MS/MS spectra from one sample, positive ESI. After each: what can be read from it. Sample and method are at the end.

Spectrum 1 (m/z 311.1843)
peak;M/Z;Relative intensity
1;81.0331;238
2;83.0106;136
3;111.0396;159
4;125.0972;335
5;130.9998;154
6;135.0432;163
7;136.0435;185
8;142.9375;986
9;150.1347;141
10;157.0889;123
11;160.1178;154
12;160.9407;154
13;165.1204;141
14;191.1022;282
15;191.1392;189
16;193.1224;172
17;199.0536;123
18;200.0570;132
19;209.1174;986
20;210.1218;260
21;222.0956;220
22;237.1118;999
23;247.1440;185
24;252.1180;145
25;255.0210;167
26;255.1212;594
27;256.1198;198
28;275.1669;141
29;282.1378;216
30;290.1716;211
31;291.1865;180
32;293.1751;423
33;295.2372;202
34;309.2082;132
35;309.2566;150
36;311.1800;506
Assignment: Best ion formula, uncertain: C17H27O5+. tR 201 s.

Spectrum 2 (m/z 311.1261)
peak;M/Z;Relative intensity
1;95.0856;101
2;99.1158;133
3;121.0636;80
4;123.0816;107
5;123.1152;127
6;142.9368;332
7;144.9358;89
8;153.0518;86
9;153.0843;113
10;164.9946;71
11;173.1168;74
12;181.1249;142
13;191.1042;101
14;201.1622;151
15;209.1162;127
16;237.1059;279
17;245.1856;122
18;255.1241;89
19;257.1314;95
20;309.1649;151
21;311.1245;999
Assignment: No confident match or formula. tR 202 s.

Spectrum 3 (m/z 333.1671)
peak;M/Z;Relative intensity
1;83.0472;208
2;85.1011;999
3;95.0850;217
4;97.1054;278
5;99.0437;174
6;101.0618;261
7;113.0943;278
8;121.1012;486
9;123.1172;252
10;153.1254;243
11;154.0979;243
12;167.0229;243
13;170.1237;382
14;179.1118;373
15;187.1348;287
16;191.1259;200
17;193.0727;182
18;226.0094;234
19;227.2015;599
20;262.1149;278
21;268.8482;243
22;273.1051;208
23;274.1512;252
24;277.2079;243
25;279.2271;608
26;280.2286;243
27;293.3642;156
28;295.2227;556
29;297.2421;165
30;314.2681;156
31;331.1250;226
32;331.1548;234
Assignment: Unknown. tR 201 s.

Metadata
Species: Homo sapiens
MS platform: maXis
Preparation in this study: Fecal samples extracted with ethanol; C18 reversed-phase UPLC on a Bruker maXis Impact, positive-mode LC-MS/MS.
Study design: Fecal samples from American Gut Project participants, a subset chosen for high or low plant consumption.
Extract: ethanol
Material: feces
Method: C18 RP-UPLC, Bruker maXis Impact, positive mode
Data set: AGP high/low plant consumption subset
Tags: fecal, human
MassIVE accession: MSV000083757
